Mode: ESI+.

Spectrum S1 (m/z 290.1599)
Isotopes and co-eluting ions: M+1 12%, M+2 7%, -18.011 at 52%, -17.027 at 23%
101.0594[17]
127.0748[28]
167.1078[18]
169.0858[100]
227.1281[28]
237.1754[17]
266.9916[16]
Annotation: Likely formula C13H20O6 ([M+NH4]+, ion C13H24NO6+). Confidence 0.84. Retention time: 181 s. CE 30.
Assigned peaks: 101.0594 C5H9O2+; 127.0748 C7H11O2+; 169.0858 C9H13O3+; 227.1281 C12H19O4+

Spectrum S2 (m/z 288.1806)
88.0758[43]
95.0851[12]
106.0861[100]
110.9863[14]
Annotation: Ion formula probably C14H26NO5+. Confidence 0.84. The spectrum may be mixed. Retention time: 181 s. CE 30.
Assigned peaks: 88.0758 C4H10NO+; 95.0851 C7H11+; 106.0861 C4H12NO2+

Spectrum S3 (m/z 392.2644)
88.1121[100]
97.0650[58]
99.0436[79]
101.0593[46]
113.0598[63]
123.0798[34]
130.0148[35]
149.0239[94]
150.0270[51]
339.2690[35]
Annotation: Ion formula probably C19H38NO7+. Confidence 0.51. The spectrum may be mixed. Retention time: 181 s. CE 30.
Assigned peaks: 88.1121 C5H14N+; 97.0650 C6H9O+; 99.0436 C5H7O2+; 101.0593 C5H9O2+; 113.0598 C6H9O2+; 123.0798 C8H11O+; 149.0239 C8H5O3+

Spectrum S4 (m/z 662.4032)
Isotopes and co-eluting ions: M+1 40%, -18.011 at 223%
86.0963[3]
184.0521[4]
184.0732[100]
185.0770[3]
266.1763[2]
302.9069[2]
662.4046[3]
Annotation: Likely formula C33H60NO10P ([M+H]+, ion C33H61NO10P+). Class: Glycerophospholipids. Confidence 0.89. Retention time: 181 s. CE 30.
Assigned peaks: 184.0732 C5H15NO4P+; 662.4046 precursor

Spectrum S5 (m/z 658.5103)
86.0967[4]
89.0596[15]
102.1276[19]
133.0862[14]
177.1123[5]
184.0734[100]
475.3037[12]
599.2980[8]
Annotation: Small ions: 133.0862 C6H13O3+, 102.1276 C6H16N+, 89.0596 C4H9O2+. No confident formula. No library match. The spectrum may be mixed. Retention time: 181 s. CE 30.

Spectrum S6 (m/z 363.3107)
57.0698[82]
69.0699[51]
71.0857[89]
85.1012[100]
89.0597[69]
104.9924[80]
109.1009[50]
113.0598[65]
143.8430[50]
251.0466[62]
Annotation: Likely 3,6,9,12-Tetraoxatetracosan-1-ol, CCCCCCCCCCCCOCCOCCOCCOCCO or a close isomer (C20H42O5, [M+H]+). Class: Organooxygen compounds. Confidence 0.74. The spectrum may be mixed. Retention time: 181 s. CE 30.
Assigned peaks: 57.0698 C4H9+; 69.0699 C5H9+; 71.0857 C5H11+; 85.1012 C6H13+; 109.1009 C8H13+; 113.0598 C6H9O2+
Structure candidates for C20H42O5 [M+H]+, most likely first: 3,6,9,12-Tetraoxatetracosan-1-ol, CCCCCCCCCCCCOCCOCCOCCOCCO: 0.17; not listed: 0.83

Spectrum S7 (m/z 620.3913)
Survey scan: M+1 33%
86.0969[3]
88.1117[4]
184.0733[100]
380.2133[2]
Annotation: Ion formula probably C31H59NO9P+. Retention time: 181 s. CE 30.
Assigned peaks: 184.0733 C5H15NO4P+

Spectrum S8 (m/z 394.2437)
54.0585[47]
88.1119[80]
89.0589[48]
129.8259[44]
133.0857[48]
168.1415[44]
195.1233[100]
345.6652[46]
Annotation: Ion formula probably C18H36NO8+. This ion alone may not settle the call. Confidence 0.60. The spectrum may be mixed. Retention time: 182 s. CE 30.
Assigned peaks: 88.1119 C5H14N+; 89.0589 C4H9O2+; 133.0857 C6H13O3+; 195.1233 C8H19O5+

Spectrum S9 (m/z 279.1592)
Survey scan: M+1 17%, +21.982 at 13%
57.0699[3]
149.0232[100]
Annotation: Tentatively Dibutyl phthalate, CCCCOC(=O)c1ccccc1C(=O)OCCCC or a related isomer (C16H22O4, [M+H]+). Class: Benzene and substituted derivatives. Confidence 0.55. Retention time: 182 s. CE 30.
Assigned peaks: 149.0232 C8H5O3+
Structure candidates for C16H22O4 [M+H]+, most likely first: Dibutyl phthalate, CCCCOC(=O)c1ccccc1C(=O)OCCCC: 0.55; Diisobutyl phthalate, CC(C)COC(=O)c1ccccc1C(=O)OCC(C)C: 0.11; not listed: 0.34

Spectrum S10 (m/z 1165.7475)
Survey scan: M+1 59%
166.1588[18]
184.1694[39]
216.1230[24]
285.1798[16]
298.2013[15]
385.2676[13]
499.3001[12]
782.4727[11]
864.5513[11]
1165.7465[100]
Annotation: Small ions: 166.1588 C11H20N+. No confident formula. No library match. Retention time: 182 s. CE 30.

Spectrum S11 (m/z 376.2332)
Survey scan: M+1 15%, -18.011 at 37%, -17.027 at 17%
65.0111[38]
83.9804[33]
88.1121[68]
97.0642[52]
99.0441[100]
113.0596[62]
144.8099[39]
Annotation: Ion formula probably C18H34NO7+. Confidence 0.67. Retention time: 182 s. CE 30.
Assigned peaks: 88.1121 C5H14N+; 97.0642 C6H9O+; 99.0441 C5H7O2+; 113.0596 C6H9O2+

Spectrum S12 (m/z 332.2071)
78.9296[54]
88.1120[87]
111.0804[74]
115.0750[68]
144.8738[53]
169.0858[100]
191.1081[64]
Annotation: Ion formula probably C16H30NO6+. This scan alone may not settle the call. Confidence 0.88. The spectrum may be mixed. Retention time: 182 s. CE 30.
Assigned peaks: 88.1120 C5H14N+; 111.0804 C7H11O+; 115.0750 C6H11O2+; 169.0858 C9H13O3+

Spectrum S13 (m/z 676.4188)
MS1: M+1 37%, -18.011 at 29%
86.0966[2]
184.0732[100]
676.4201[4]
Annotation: Probably PC 26:3;O2, C34H62NO10P, as [M+H]+. Confidence 0.87. Retention time: 182 s. CE 30.
Assigned peaks: 184.0732 C5H15NO4P+; 676.4201 precursor

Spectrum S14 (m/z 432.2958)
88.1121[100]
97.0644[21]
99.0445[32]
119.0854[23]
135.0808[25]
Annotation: Ion formula probably C22H42NO7+. This scan alone may not settle the call. Confidence 0.71. The spectrum may be mixed. Retention time: 182 s. CE 30.
Assigned peaks: 88.1121 C5H14N+; 97.0644 C6H9O+; 99.0445 C5H7O2+; 119.0854 C9H11+; 135.0808 C9H11O+

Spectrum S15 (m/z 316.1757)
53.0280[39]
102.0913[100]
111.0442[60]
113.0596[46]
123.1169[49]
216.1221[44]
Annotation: Ion formula probably C15H26NO6+. Confidence 0.81. The spectrum may be mixed. Retention time: 182 s. CE 30.
Assigned peaks: 102.0913 C5H12NO+; 111.0442 C6H7O2+; 113.0596 C6H9O2+; 123.1169 C9H15+; 216.1221 C10H18NO4+

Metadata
Organism: Caenorhabditis elegans
Mass spectrometer: Thermo Orbitrap ID-X Tribrid
Study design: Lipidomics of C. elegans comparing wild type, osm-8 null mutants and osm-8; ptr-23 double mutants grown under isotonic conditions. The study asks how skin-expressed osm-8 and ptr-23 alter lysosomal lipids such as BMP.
This injection: medium: NGM plates with OP50, 51 mM NaCl; material: whole worms (day 1 adults); genotype: osm-8(dr170) mutant; time: day 1 adult; method: positive mode lipidomics, C18
Dataset: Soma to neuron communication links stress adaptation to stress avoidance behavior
